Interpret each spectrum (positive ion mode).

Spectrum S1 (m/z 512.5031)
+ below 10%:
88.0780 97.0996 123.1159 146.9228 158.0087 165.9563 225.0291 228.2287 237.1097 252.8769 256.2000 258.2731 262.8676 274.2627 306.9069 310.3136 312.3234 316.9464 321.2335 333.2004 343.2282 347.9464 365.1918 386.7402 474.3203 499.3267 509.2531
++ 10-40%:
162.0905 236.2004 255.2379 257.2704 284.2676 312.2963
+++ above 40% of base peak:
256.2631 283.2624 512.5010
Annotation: Tentative composition C32H66NO3+. It comes off at 6.7 min.
Peak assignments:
m/z 123.1159 C9H15+
m/z 236.2004 C15H26NO+
m/z 256.2631 C16H34NO+
m/z 283.2624 C18H35O2+
m/z 512.5010 precursor

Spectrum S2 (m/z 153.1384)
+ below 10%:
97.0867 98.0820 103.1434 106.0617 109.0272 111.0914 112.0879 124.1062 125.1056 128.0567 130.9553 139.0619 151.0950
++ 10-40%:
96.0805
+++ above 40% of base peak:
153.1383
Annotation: Composition C9H17N2+; not identified further. Likely class: Azepanes. This scan alone may not settle the call. It comes off at 6.8 min.
Peak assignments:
m/z 96.0805 C6H10N+ loss of C3H7N
m/z 111.0914 C6H11N2+ loss of C3H6
m/z 153.1383 precursor

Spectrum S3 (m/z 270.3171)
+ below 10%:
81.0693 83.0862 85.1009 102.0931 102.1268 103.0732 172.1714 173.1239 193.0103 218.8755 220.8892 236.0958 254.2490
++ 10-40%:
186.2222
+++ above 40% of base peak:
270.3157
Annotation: Low-mass fragments fit 85.1009 C6H13+. No confident formula. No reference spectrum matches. It comes off at 6.8 min.

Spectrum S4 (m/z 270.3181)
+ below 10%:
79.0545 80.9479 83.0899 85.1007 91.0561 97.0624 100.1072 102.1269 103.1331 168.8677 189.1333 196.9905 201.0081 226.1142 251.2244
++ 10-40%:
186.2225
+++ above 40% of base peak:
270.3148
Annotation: No confident formula. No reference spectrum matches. It comes off at 6.8 min.

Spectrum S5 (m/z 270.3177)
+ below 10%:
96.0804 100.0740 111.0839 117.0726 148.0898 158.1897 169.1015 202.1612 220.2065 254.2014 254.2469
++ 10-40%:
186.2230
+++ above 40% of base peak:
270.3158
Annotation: No confident formula. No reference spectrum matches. It comes off at 6.9 min.

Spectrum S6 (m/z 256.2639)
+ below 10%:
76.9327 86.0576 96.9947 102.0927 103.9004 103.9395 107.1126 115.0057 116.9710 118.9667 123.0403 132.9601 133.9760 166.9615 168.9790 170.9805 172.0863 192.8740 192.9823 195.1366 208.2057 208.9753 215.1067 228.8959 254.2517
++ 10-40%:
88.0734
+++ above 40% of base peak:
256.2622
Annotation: Tentative composition C16H34NO+. It comes off at 6.9 min.

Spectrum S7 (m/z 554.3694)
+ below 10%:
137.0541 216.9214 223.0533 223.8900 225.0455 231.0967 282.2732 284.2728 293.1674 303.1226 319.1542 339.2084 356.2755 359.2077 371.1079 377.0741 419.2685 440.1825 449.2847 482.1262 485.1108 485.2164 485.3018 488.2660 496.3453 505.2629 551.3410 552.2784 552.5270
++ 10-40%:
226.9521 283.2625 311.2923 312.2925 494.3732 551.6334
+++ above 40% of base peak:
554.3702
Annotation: Tentative composition C30H52NO8+. It comes off at 7.0 min.

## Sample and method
Sample origin: Mobiluncus mulieris
MS platform: maXis
Run details: medium: fecal culture medium with bile salts; extract: methanol; time: 72 h anaerobic incubation; material: bacterial culture; strain: Mobiluncus mulieris UPII 28_I; method: polar C18 reverse phase, positive ESI, maXis Q-ToF
Dataset: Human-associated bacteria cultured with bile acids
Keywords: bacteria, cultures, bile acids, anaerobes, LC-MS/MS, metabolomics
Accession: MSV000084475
